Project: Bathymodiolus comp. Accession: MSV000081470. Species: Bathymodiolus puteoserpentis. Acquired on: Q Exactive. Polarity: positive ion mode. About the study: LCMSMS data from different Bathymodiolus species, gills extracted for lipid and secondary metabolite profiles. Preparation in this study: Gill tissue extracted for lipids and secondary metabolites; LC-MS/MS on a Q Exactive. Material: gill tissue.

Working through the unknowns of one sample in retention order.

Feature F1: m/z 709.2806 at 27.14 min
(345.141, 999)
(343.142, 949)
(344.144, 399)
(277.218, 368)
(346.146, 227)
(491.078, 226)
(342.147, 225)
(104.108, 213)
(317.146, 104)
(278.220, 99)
Candidate ion formulas, none certain: C33H45N2O15+ 0.09. Small ions: 104.108 C5H14NO+.

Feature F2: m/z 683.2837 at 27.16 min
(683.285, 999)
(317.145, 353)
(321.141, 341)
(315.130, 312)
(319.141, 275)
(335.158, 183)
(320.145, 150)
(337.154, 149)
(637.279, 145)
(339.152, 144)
Mass differences fit CH2O2 to 637.279.

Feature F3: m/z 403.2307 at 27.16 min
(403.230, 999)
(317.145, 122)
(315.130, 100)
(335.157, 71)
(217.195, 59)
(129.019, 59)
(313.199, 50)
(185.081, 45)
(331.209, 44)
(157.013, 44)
Unknown.

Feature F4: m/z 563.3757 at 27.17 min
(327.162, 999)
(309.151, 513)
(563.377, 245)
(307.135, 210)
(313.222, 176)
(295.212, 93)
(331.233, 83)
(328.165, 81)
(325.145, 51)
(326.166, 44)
Best ion formula, uncertain: C27H56NaO10+. Another ion of the same compound would help confirm this.

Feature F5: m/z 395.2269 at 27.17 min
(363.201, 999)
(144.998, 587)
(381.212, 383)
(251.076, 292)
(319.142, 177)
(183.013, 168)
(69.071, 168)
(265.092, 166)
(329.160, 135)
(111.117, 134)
Mass differences fit CH4O to 363.201. Small ions: 111.117 C8H15+, 69.071 C5H9+.

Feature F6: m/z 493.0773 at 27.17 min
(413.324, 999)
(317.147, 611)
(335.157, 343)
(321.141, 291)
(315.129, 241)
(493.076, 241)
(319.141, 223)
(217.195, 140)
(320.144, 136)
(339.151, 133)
No annotation.

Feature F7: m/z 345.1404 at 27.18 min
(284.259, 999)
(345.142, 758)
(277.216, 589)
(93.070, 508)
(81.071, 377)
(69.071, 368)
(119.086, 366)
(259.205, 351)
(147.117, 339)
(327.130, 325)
Mass differences fit H2O to 327.130. Small ions: 147.117 C11H15+, 119.086 C9H11+, 93.070 C7H9+, 81.071 C6H9+, 69.071 C5H9+.

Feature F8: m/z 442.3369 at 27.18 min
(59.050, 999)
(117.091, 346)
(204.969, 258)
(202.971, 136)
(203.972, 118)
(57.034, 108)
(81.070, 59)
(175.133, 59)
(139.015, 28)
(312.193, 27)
Likely PPG (7), CC(O)COC(C)COC(C)COC(C)COC(C)COC(C)COC(C)CO or a close isomer (C21H44O8, [M+NH4]+).
Ranked candidates for C21H44O8 [M+NH4]+: PPG (7), CC(O)COC(C)COC(C)COC(C)COC(C)COC(C)COC(C)CO (0.42); other (0.58)
Peak assignments: 57.034: C3H5O+; 59.050: C3H7O+; 81.070: C6H9+; 117.091: C6H13O2+; 175.133: C9H19O3+

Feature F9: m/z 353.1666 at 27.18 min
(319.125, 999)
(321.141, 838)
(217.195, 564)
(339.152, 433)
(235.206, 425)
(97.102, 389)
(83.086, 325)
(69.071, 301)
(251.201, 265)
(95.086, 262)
Candidate ion formulas, none certain: C23H26ClO+ 0.25. Mass differences fit CH4O to 321.141. Small ions: 97.102 C7H13+, 95.086 C7H11+, 83.086 C6H11+, 69.071 C5H9+.

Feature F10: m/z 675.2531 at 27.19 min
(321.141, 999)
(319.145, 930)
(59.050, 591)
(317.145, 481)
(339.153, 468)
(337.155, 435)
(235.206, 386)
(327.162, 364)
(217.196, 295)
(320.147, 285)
No annotation.

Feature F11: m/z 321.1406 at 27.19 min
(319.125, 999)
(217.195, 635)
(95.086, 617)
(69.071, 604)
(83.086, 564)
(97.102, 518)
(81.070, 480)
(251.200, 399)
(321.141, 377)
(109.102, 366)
Small ions: 109.102 C8H13+, 97.102 C7H13+, 95.086 C7H11+, 83.086 C6H11+, 81.070 C6H9+, 69.071 C5H9+.

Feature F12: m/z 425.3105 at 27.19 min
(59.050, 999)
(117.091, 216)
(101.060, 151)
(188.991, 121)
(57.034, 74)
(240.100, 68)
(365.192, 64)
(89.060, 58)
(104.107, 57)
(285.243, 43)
[M+H]+ of C21H44O8; best candidate, uncertain: PPG (7), CC(O)COC(C)COC(C)COC(C)COC(C)COC(C)COC(C)CO.
Ranked candidates for C21H44O8 [M+H]+: PPG (7), CC(O)COC(C)COC(C)COC(C)COC(C)COC(C)COC(C)CO (0.69); other (0.31)
Peak assignments: 57.034: C3H5O+; 59.050: C3H7O+; 89.060: C4H9O2+; 101.060: C5H9O2+; 117.091: C6H13O2+

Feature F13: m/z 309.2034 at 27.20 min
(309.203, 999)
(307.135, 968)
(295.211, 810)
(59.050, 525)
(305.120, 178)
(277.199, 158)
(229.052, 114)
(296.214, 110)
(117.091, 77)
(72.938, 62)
Best ion formula, uncertain: C16H30NaO4+. The call may need more than this one scan. Much of the strong signal is not assigned to this ion.

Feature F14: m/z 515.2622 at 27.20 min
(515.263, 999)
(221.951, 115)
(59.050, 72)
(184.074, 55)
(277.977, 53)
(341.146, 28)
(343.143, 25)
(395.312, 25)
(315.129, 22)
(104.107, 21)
Small ions: 104.107 C5H14NO+, 59.050 C3H7O+.

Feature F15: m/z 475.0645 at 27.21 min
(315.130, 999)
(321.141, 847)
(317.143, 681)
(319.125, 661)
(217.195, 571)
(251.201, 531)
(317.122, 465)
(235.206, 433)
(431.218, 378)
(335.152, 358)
Not annotated.

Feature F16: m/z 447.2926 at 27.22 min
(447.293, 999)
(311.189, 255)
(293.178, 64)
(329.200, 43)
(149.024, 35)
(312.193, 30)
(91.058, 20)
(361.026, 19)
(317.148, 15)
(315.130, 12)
The ion is C21H44NaO8+. Another ion of the same compound would help confirm this.

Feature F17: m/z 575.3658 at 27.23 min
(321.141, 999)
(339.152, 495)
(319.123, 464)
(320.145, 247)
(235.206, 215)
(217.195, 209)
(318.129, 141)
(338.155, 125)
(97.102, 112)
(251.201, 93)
Small ions: 97.102 C7H13+.

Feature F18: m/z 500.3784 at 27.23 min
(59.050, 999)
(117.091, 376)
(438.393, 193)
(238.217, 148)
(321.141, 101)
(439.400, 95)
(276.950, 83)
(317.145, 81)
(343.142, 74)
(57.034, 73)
[M+NH4]+ of C24H50O9, probably PPG (8), CC(O)COC(C)COC(C)COC(C)COC(C)COC(C)COC(C)COC(C)CO.
Ranked candidates for C24H50O9 [M+NH4]+: PPG (8), CC(O)COC(C)COC(C)COC(C)COC(C)COC(C)COC(C)COC(C)CO (0.82); other (0.18)
Peak assignments: 57.034: C3H5O+; 59.050: C3H7O+; 117.091: C6H13O2+; 238.217: C15H28NO+

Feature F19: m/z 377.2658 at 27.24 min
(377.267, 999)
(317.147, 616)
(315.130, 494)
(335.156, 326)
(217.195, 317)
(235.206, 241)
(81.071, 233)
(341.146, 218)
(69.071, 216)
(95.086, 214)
Small ions: 95.086 C7H11+, 81.071 C6H9+, 69.071 C5H9+.

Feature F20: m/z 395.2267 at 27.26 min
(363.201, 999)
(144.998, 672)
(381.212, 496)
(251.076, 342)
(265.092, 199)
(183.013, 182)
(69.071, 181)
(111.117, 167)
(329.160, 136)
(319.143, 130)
Mass differences fit CH4O to 363.201. Small ions: 111.117 C8H15+, 69.071 C5H9+.

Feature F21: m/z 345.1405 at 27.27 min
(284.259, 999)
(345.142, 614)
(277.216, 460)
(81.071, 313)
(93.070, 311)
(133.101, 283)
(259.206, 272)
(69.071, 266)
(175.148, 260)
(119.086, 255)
Small ions: 133.101 C10H13+, 119.086 C9H11+, 93.070 C7H9+, 81.071 C6H9+, 69.071 C5H9+.

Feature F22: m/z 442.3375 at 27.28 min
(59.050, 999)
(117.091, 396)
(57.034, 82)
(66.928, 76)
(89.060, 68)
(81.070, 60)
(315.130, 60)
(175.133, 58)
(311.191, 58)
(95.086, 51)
Likely PPG (7), CC(O)COC(C)COC(C)COC(C)COC(C)COC(C)COC(C)CO or a close isomer (C21H44O8, [M+NH4]+). Class: Organooxygen compounds.
Ranked candidates for C21H44O8 [M+NH4]+: PPG (7), CC(O)COC(C)COC(C)COC(C)COC(C)COC(C)COC(C)CO (0.32); CC(O)COCC(C)OCC(C)OCC(C)OCC(C)OCC(C)OCC(C)O (0.06); other (0.62)
Peak assignments: 57.034: C3H5O+; 59.050: C3H7O+; 81.070: C6H9+; 89.060: C4H9O2+; 95.086: C7H11+; 117.091: C6H13O2+; 175.133: C9H19O3+

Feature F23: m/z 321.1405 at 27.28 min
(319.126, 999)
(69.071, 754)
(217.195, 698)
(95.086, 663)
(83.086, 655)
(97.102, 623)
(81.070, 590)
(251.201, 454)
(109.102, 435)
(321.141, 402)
Small ions: 109.102 C8H13+, 97.102 C7H13+, 95.086 C7H11+, 83.086 C6H11+, 81.070 C6H9+, 69.071 C5H9+.

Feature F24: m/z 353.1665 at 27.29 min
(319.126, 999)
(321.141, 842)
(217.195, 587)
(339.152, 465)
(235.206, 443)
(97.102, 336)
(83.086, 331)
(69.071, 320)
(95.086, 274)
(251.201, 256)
Candidate ion formulas, none certain: C23H26ClO+ 0.15. Mass differences fit CH4O to 321.141. Small ions: 97.102 C7H13+, 95.086 C7H11+, 83.086 C6H11+, 69.071 C5H9+.

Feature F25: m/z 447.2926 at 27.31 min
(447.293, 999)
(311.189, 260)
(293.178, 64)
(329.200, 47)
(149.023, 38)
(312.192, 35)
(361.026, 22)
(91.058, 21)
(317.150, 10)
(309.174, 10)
The ion is C21H44NaO8+. Another ion of the same compound would help confirm this.

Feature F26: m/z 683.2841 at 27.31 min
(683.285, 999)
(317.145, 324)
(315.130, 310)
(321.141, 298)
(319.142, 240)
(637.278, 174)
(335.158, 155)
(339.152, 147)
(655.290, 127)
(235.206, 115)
Mass differences fit CO to 655.290.

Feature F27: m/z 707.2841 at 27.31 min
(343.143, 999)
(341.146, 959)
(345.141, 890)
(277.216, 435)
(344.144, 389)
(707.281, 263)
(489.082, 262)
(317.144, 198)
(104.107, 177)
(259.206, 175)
Candidate ion formulas, none certain: C34H47N2O12S+ 0.09. Small ions: 104.107 C5H14NO+.

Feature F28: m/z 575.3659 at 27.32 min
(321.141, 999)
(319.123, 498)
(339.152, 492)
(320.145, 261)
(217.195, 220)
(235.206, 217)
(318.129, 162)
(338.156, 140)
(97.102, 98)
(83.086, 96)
Small ions: 97.102 C7H13+, 83.086 C6H11+.

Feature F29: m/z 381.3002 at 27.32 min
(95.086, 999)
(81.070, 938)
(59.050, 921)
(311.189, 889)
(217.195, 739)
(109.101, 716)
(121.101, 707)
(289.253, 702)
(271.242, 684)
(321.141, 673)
C23H41O4+; most likely C23H40O4 as [M+H]+. No structure assigned.
Peak assignments: 59.050: C3H7O+; 81.070: C6H9+; 95.086: C7H11+; 109.101: C8H13+; 121.101: C9H13+; 217.195: C16H25+; 289.253: C20H33O+

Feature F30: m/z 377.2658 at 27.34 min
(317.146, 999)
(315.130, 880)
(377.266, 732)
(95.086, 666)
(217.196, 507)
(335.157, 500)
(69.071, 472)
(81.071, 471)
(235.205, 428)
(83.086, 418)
Small ions: 95.086 C7H11+, 83.086 C6H11+, 81.071 C6H9+, 69.071 C5H9+.

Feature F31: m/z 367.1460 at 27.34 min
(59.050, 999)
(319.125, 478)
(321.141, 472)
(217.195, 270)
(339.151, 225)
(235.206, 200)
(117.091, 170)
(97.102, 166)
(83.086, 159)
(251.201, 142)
Candidate ion formulas, none certain: C21H20FN2O3+ 0.31. Mass differences fit CO to 339.151, CH2O2 to 321.141. Small ions: 117.091 C6H13O2+, 97.102 C7H13+, 83.086 C6H11+, 59.050 C3H7O+.

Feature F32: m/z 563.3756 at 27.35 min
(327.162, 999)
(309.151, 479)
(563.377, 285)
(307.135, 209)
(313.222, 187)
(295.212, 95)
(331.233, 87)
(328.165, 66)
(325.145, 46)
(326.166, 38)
Best ion formula, uncertain: C27H56NaO10+. Another ion of the same compound would help confirm this.

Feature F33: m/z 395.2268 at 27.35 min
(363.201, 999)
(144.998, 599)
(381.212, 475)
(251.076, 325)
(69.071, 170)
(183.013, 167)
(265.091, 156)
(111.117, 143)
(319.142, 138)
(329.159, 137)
Mass differences fit CH4O to 363.201. Small ions: 111.117 C8H15+, 69.071 C5H9+.

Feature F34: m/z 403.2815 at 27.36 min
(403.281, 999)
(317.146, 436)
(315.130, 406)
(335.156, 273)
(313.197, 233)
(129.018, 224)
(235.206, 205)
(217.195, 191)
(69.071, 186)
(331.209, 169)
The ion is C23H40NaO4+. Another ion of the same compound would help confirm this.
